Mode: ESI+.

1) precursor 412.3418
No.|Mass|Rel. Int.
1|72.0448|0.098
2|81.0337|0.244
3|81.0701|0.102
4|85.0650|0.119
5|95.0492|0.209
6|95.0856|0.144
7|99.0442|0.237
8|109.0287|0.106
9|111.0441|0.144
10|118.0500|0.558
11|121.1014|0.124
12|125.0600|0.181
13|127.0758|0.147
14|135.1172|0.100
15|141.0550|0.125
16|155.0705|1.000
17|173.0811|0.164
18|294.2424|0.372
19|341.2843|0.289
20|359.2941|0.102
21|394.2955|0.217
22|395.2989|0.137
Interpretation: Ion formula probably C24H46NO4+. Retention 4.4 min.
Annotated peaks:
  m/z 359.2941 C24H39O2+
  m/z 341.2843 C24H37O+
  m/z 294.2424 C18H32NO2+
  m/z 173.0811 C8H13O4+
  m/z 155.0705 C8H11O3+
  m/z 141.0550 C7H9O3+
  m/z 135.1172 C10H15+
  m/z 127.0758 C7H11O2+
  m/z 125.0600 C7H9O2+
  m/z 121.1014 C9H13+
  m/z 118.0500 C4H8NO3+
  m/z 111.0441 C6H7O2+
  m/z 109.0287 C6H5O2+
  m/z 99.0442 C5H7O2+
  m/z 95.0856 C7H11+
  m/z 95.0492 C6H7O+
  m/z 85.0650 C5H9O+
  m/z 81.0701 C6H9+
  m/z 81.0337 C5H5O+
  m/z 72.0448 C3H6NO+

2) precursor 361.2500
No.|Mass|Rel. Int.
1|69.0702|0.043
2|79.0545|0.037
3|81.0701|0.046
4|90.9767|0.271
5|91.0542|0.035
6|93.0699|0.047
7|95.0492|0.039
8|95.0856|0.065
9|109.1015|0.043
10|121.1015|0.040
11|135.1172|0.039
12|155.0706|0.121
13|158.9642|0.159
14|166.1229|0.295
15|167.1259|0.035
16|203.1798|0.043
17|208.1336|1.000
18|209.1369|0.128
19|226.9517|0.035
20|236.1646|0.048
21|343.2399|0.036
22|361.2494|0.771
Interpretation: Ion formula probably C21H33N2O3+. Retention 4.5 min.
Structure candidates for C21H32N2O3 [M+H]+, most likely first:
  O=C(CN1CC2(CCCCC2)CC1=O)CN1CC2(CCCCC2)CC1=O (in silico) 0.13
  not listed 0.87
Annotated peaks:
  m/z 361.2494 C21H33N2O3+ precursor
  m/z 236.1646 C14H22NO2+
  m/z 208.1336 C12H18NO2+
  m/z 203.1798 C15H23+
  m/z 166.1229 C10H16NO+
  m/z 155.0706 C8H11O3+
  m/z 121.1015 C9H13+
  m/z 109.1015 C8H13+
  m/z 95.0856 C7H11+
  m/z 93.0699 C7H9+
  m/z 81.0701 C6H9+
  m/z 69.0702 C5H9+

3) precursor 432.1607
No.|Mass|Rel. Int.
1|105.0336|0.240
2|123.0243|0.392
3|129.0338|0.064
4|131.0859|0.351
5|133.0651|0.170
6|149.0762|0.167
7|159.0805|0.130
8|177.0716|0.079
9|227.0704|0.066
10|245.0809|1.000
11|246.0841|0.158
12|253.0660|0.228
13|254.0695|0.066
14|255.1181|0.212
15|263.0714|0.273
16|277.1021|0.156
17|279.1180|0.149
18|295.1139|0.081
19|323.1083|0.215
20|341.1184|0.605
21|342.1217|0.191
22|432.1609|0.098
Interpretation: Ion formula probably C26H23FNO4+. Retention 4.5 min.
Annotated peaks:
  m/z 432.1609 C26H23FNO4+ precursor
  m/z 323.1083 C20H16FO3+
  m/z 295.1139 C19H16FO2+
  m/z 245.0809 C14H13O4+
  m/z 227.0704 C14H11O3+
  m/z 177.0716 C11H10FO+
  m/z 159.0805 C11H11O+
  m/z 149.0762 C10H10F+
  m/z 133.0651 C9H9O+
  m/z 123.0243 C7H4FO+
  m/z 105.0336 C7H5O+

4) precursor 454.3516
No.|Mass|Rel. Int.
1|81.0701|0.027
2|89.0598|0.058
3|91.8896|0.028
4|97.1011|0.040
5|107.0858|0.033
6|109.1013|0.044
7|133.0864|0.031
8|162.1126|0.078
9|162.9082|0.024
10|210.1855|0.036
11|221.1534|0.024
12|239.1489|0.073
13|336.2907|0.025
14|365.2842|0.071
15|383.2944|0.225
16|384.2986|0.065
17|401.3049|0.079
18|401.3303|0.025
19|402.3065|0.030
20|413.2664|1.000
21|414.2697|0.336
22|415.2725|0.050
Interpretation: By mass alone: 162.1126 C7H16NO3+, 89.0598 C4H9O2+. Formula: undetermined. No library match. Retention 4.7 min.

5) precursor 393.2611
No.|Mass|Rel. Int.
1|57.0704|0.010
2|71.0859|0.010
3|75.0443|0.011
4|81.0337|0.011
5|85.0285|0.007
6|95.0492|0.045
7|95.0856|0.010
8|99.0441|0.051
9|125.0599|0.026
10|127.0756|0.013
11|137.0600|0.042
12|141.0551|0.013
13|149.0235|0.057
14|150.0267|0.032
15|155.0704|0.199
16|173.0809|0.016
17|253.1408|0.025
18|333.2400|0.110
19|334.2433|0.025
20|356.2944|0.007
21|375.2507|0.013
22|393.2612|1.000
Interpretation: Likely formula C21H38O5 ([M+Na]+, ion C21H38NaO5+). This scan alone may not settle the call. Retention 4.5 min.
Structure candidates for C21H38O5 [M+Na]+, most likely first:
  1,4r-diacetoxy-2r-hydroxy-n-heptadeca-16-ene, C=CCCCCCCCCCCCC(CC(O)COC(C)=O)OC(C)=O 0.05
  [(2R,4R)-2-acetyloxy-1-hydroxyheptadec-16-en-4-yl] acetate, C=CCCCCCCCCCCCC(CC(CO)OC(C)=O)OC(C)=O 0.03
  not listed 0.92
Annotated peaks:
  m/z 393.2612 C21H38NaO5+ precursor
  m/z 375.2507 C21H36NaO4+
  m/z 333.2400 C19H34NaO3+
  m/z 253.1408 C12H22NaO4+
  m/z 173.0809 C8H13O4+
  m/z 155.0704 C8H11O3+
  m/z 141.0551 C7H9O3+
  m/z 137.0600 C8H9O2+
  m/z 127.0756 C7H11O2+
  m/z 125.0599 C7H9O2+
  m/z 99.0441 C5H7O2+
  m/z 95.0856 C7H11+
  m/z 95.0492 C6H7O+
  m/z 81.0337 C5H5O+
  m/z 75.0443 C3H7O2+
  m/z 71.0859 C5H11+
  m/z 57.0704 C4H9+

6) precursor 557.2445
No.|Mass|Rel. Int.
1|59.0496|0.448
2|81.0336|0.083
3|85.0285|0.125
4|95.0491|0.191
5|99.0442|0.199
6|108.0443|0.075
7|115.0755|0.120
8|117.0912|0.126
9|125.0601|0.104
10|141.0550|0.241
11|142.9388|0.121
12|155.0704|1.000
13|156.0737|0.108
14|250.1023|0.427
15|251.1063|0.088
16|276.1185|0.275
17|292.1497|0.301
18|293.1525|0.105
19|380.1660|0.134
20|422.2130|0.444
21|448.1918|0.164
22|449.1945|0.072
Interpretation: Likely formula C33H33FN2O5 ([M+H]+, ion C33H34FN2O5+). Likely class: Pyrroles. Retention 4.4 min.
Structure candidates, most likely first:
  O-Hydroxyatorvastatin lactone, CC(C)c1c(C(=O)Nc2ccccc2O)c(-c2ccccc2)c(-c2ccc(F)cc2)n1CCC1CC(O)CC(=O)O1 as [M+H]+ 0.24
  P-Hydroxyatorvastatin lactone, CC(C)c1c(C(=O)Nc2ccc(O)cc2)c(-c2ccccc2)c(-c2ccc(F)cc2)n1CCC1CC(O)CC(=O)O1 as [M+H]+ 0.24
  para-Hydroxyatorvastatin, CC(C)c1c(C(=O)Nc2ccc(O)cc2)c(-c2ccccc2)c(-c2ccc(F)cc2)n1CCC(O)CC(O)CC(=O)O as [M+H-H2O]+ 0.04
  CC(C)c1c(C(=O)Nc2ccc(O)cc2)c(-c2ccccc2)c(-c2ccc(F)cc2)n1CCC(O)C=CCC(=O)O as [M+H]+ (in silico) 0.03
  not listed 0.45
Annotated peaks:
  m/z 292.1497 C20H19FN+
  m/z 276.1185 C19H15FN+
  m/z 250.1023 C17H13FN+
  m/z 155.0704 C8H11O3+
  m/z 117.0912 C6H13O2+
  m/z 115.0755 C6H11O2+
  m/z 108.0443 C6H6NO+
  m/z 99.0442 C5H7O2+
  m/z 95.0491 C6H7O+
  m/z 85.0285 C4H5O2+
  m/z 81.0336 C5H5O+
  m/z 59.0496 C3H7O+

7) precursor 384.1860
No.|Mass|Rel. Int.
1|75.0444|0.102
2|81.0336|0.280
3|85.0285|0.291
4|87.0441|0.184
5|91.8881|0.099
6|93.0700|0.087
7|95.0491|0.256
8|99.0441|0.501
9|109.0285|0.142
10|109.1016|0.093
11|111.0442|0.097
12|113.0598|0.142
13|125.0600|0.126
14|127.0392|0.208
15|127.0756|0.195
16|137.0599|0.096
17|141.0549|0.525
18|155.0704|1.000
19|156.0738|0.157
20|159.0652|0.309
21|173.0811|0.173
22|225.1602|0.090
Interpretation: Likely formula C15H26O10 ([M+NH4]+, ion C15H30NO10+). Retention 4.4 min.
Annotated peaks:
  m/z 173.0811 C8H13O4+
  m/z 159.0652 C7H11O4+
  m/z 155.0704 C8H11O3+
  m/z 141.0549 C7H9O3+
  m/z 137.0599 C8H9O2+
  m/z 127.0756 C7H11O2+
  m/z 127.0392 C6H7O3+
  m/z 125.0600 C7H9O2+
  m/z 113.0598 C6H9O2+
  m/z 111.0442 C6H7O2+
  m/z 109.1016 C8H13+
  m/z 109.0285 C6H5O2+
  m/z 99.0441 C5H7O2+
  m/z 95.0491 C6H7O+
  m/z 93.0700 C7H9+
  m/z 87.0441 C4H7O2+
  m/z 85.0285 C4H5O2+
  m/z 81.0336 C5H5O+
  m/z 75.0444 C3H7O2+

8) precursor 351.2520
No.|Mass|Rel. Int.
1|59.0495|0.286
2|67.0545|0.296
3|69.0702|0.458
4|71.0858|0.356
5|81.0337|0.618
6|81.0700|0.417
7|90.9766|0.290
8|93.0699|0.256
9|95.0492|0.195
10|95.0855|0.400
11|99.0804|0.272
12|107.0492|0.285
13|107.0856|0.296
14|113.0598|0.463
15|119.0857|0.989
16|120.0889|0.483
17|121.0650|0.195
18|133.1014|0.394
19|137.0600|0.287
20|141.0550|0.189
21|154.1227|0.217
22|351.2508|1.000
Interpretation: By mass alone: 141.0550 C7H9O3+, 137.0600 C8H9O2+, 133.1014 C10H13+, 121.0650 C8H9O+, 119.0857 C9H11+, 113.0598 C6H9O2+, 107.0856 C8H11+, 107.0492 C7H7O+, 99.0804 C6H11O+, 95.0855 C7H11+, 95.0492 C6H7O+, 93.0699 C7H9+, 81.0700 C6H9+, 81.0337 C5H5O+, 71.0858 C5H11+, 69.0702 C5H9+, 67.0545 C5H7+, 59.0495 C3H7O+. Formula: undetermined. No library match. Retention 4.3 min.

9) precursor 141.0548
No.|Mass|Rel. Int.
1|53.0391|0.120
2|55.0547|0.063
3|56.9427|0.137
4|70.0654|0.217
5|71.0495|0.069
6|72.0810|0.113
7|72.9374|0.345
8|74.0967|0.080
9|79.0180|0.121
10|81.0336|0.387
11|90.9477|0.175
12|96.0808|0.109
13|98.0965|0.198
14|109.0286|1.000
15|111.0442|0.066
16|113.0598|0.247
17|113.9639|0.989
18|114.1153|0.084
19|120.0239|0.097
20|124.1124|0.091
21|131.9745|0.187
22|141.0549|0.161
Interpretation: Neutral losses: CO to 113.0598, CH4O to 109.0286, C2H4O2 to 81.0336. By mass alone: 113.0598 C6H9O2+, 111.0442 C6H7O2+, 109.0286 C6H5O2+, 81.0336 C5H5O+, 79.0180 C5H3O+, 74.0967 C4H12N+, 71.0495 C4H7O+, 55.0547 C4H7+, 53.0391 C4H5+. Formula: undetermined. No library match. Retention 4.3 min.

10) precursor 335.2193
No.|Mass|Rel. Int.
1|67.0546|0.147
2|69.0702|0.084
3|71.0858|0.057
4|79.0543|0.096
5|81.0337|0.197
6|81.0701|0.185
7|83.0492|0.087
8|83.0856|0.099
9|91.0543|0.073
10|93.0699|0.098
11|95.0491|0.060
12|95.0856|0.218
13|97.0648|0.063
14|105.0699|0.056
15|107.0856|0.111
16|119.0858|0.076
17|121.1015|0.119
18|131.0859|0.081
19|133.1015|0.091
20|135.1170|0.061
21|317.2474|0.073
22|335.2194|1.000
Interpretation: Ion formula probably C18H32NaO4+. Retention 4.4 min.
Annotated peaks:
  m/z 335.2194 C18H32NaO4+ precursor
  m/z 135.1170 C10H15+
  m/z 133.1015 C10H13+
  m/z 131.0859 C10H11+
  m/z 121.1015 C9H13+
  m/z 119.0858 C9H11+
  m/z 107.0856 C8H11+
  m/z 105.0699 C8H9+
  m/z 97.0648 C6H9O+
  m/z 95.0856 C7H11+
  m/z 95.0491 C6H7O+
  m/z 93.0699 C7H9+
  m/z 91.0543 C7H7+
  m/z 83.0856 C6H11+
  m/z 83.0492 C5H7O+
  m/z 81.0701 C6H9+
  m/z 81.0337 C5H5O+
  m/z 79.0543 C6H7+
  m/z 71.0858 C5H11+
  m/z 69.0702 C5H9+
  m/z 67.0546 C5H7+

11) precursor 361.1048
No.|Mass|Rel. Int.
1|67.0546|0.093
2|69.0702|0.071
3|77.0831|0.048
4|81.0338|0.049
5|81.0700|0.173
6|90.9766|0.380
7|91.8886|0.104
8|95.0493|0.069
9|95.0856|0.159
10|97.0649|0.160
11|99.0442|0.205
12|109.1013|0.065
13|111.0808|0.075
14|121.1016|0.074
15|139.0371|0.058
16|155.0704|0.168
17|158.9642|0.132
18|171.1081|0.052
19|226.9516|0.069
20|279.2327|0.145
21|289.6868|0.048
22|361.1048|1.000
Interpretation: Ion formula C20H18NaO5+; adduct and structure open. Likely class: Diarylheptanoids. Another ion of the same compound would help confirm this. Retention 4.6 min.
Annotated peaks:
  m/z 361.1048 C20H18NaO5+ precursor
  m/z 155.0704 C8H11O3+
  m/z 139.0371 C5H8NaO3+
  m/z 121.1016 C9H13+
  m/z 111.0808 C7H11O+
  m/z 109.1013 C8H13+
  m/z 99.0442 C5H7O2+
  m/z 97.0649 C6H9O+
  m/z 95.0856 C7H11+
  m/z 95.0493 C6H7O+
  m/z 81.0700 C6H9+
  m/z 81.0338 C5H5O+
  m/z 69.0702 C5H9+
  m/z 67.0546 C5H7+

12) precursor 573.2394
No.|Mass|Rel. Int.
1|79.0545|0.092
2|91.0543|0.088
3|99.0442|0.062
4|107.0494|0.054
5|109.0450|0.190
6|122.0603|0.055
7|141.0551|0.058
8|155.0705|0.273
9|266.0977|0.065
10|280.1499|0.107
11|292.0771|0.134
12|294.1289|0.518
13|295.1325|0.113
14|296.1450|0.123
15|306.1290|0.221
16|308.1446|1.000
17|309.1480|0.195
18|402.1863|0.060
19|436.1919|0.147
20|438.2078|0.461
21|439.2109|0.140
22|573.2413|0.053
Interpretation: Likely formula C33H33FN2O6 ([M+H]+, ion C33H34FN2O6+). Retention 4.6 min.
Annotated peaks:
  m/z 573.2413 C33H34FN2O6+ precursor
  m/z 296.1450 C19H19FNO+
  m/z 280.1499 C19H19FN+
  m/z 155.0705 C8H11O3+
  m/z 122.0603 C7H8NO+
  m/z 109.0450 C7H6F+
  m/z 107.0494 C7H7O+
  m/z 99.0442 C5H7O2+
  m/z 91.0543 C7H7+
  m/z 79.0545 C6H7+

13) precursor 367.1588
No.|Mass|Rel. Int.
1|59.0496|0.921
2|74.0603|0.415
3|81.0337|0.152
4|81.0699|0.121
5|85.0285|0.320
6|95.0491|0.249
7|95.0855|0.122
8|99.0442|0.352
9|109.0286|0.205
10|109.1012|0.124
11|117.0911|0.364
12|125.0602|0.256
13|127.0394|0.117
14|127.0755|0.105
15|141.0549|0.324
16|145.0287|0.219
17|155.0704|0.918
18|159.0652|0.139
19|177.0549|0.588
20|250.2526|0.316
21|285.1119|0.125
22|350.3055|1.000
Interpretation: By mass alone: 159.0652 C7H11O4+, 155.0704 C8H11O3+, 141.0549 C7H9O3+, 127.0755 C7H11O2+, 127.0394 C6H7O3+, 125.0602 C7H9O2+, 117.0911 C6H13O2+, 109.1012 C8H13+, 109.0286 C6H5O2+, 99.0442 C5H7O2+, 95.0855 C7H11+, 95.0491 C6H7O+, 85.0285 C4H5O2+, 81.0699 C6H9+, 81.0337 C5H5O+, 74.0603 C3H8NO+, 59.0496 C3H7O+. Formula: undetermined. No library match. Retention 4.3 min.

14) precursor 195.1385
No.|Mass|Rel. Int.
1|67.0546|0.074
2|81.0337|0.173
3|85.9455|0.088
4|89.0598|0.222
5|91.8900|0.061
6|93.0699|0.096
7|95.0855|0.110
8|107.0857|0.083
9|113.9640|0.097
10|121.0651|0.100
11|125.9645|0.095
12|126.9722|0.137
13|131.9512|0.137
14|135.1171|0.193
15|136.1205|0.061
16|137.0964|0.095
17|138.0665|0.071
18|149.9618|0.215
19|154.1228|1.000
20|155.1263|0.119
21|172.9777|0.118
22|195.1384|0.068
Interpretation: Likely formula C12H18O2 ([M+H]+, ion C12H19O2+). Much of the strong signal is not assigned to this ion. Retention 4.5 min.

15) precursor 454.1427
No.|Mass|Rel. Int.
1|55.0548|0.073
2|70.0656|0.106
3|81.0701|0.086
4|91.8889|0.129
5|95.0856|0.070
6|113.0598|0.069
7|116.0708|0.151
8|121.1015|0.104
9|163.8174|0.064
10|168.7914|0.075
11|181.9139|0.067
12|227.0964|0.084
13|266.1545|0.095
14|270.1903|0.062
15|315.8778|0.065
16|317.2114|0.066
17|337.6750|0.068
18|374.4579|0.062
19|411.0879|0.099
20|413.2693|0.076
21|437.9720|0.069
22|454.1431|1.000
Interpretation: Likely formula C26H22FNO4 ([M+Na]+, ion C26H22FNNaO4+). Another ion of the same compound would help confirm this. Retention 4.5 min.
Annotated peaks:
  m/z 454.1431 C26H22FNNaO4+ precursor
  m/z 411.0879 C23H15FNNaO4+•
  m/z 266.1545 C18H20NO+
  m/z 227.0964 C11H14FNO3+•
  m/z 116.0708 C5H10NO2+
  m/z 113.0598 C6H9O2+
  m/z 95.0856 C7H11+
  m/z 81.0701 C6H9+
  m/z 70.0656 C4H8N+
  m/z 55.0548 C4H7+

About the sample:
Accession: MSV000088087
